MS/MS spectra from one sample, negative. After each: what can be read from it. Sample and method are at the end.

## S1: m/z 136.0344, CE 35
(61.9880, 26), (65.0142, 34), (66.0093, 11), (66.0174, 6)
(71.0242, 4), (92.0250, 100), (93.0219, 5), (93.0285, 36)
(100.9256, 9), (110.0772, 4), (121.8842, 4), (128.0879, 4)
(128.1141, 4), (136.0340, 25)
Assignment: Ion formula C5H3N4O-; adduct and structure open. Class: Imidazopyrimidines. The selected precursor is its M+1 isotope peak. Estimated probability 0.98. The spectrum may be mixed. Elutes at 160 s.

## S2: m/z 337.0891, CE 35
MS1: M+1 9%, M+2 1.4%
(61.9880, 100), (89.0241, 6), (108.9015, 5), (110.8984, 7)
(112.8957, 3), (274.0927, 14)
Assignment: Ion formula probably C11H17N2O10-. Estimated probability 0.68. Elutes at 162 s.
Peak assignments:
- 89.0241 C3H5O3-

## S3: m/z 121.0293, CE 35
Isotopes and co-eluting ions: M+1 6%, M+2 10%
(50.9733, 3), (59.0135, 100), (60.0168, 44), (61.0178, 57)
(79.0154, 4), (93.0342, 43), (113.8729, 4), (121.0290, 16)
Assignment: C7H5O2-; most likely C7H6O2 as [M-H]-. No structure assigned. Elutes at 162 s.

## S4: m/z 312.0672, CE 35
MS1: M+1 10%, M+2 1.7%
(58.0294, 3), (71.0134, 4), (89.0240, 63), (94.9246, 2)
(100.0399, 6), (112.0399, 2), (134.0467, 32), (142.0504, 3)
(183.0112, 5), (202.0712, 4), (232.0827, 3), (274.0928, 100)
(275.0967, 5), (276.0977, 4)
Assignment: C11H17ClNO7-; most likely C11H17NO7 as [M+Cl]-. No structure assigned. The selected precursor is its M+2 isotope peak. Estimated probability 0.84. Elutes at 162 s.

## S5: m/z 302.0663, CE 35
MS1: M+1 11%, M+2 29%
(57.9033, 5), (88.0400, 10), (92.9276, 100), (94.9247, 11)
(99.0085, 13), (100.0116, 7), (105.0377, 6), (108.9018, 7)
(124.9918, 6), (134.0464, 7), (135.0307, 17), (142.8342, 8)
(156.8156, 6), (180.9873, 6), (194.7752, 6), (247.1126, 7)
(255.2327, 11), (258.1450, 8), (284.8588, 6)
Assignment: Reads as inorganic or metal-containing ion. Estimated probability 0.80. Elutes at 163 s.

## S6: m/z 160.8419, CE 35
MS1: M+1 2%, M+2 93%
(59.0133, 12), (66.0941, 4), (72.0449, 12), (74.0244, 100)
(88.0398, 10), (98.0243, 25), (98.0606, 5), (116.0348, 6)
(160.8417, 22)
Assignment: Formula: undetermined. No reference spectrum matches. Elutes at 164 s.

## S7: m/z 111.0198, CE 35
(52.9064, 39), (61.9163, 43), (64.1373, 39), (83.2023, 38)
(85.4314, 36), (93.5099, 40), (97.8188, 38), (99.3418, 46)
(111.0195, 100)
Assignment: Ion formula C4H3N2O2-; adduct and structure open. A better scan would help confirm this. Some main peaks are unassigned, so the spectrum may be mixed. The spectrum may be mixed. Elutes at 164 s.

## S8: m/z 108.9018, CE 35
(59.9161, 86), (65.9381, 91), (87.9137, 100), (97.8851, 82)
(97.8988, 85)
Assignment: Reads as inorganic or metal-containing ion. Estimated probability 0.65. Elutes at 165 s.

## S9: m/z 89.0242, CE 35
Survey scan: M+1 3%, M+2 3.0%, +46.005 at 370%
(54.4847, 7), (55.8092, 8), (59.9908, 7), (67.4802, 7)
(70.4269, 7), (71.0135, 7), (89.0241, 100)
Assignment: Ion formula C3H5O3-; adduct and structure open. A better scan would help confirm this. Elutes at 165 s.

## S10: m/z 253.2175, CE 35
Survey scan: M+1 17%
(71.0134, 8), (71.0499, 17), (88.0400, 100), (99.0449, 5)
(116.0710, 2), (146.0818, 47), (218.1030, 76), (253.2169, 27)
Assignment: Ion formula C16H29O2-; adduct and structure open. Some main peaks are unassigned, so the spectrum may be mixed. Elutes at 166 s.

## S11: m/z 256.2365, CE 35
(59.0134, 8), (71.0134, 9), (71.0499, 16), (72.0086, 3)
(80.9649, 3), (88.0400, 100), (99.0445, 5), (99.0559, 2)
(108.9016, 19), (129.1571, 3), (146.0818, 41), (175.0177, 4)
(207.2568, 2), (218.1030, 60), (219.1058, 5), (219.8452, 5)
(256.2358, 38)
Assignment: Ion formula C16H31O2-; adduct and structure open. The selected precursor is its M+1 isotope peak. The spectrum may be mixed. Elutes at 166 s.

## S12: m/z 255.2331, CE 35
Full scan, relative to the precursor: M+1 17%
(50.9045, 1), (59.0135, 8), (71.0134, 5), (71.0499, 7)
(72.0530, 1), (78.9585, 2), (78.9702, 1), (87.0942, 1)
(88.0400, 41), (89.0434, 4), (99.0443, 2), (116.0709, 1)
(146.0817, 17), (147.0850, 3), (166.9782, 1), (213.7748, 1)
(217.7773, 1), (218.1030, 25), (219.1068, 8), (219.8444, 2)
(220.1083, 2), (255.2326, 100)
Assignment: C16H31O2-; most likely C16H32O2 as [M-H]-. No structure assigned. Elutes at 166 s.

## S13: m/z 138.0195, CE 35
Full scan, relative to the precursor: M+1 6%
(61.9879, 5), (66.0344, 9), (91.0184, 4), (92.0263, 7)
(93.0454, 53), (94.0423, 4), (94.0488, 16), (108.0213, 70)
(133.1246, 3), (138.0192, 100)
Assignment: C6H4NO3-; most likely C6H5NO3 as [M-H]-. No structure assigned. Elutes at 167 s.

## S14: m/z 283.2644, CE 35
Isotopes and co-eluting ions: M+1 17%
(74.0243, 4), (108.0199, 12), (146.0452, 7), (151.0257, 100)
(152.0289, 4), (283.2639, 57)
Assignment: Ion formula probably C18H35O2-. Some main peaks are unassigned, so the spectrum may be mixed. Elutes at 167 s.

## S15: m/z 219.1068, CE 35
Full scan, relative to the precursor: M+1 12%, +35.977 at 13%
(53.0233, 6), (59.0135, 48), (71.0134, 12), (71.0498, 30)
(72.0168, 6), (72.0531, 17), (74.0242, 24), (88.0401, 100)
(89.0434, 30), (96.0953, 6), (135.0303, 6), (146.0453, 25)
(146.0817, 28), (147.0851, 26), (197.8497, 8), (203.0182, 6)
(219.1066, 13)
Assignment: [M-H]- of C9H17NO5; best candidate, uncertain: pantothenic acid, CC(C)(CO)C(O)C(=O)NCCC(=O)O. The selected precursor is its M+1 isotope peak. Estimated probability 0.52. Elutes at 167 s.

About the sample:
Source: Vibrio cholerae
MS platform: Thermo Fusion Orbitrap
Run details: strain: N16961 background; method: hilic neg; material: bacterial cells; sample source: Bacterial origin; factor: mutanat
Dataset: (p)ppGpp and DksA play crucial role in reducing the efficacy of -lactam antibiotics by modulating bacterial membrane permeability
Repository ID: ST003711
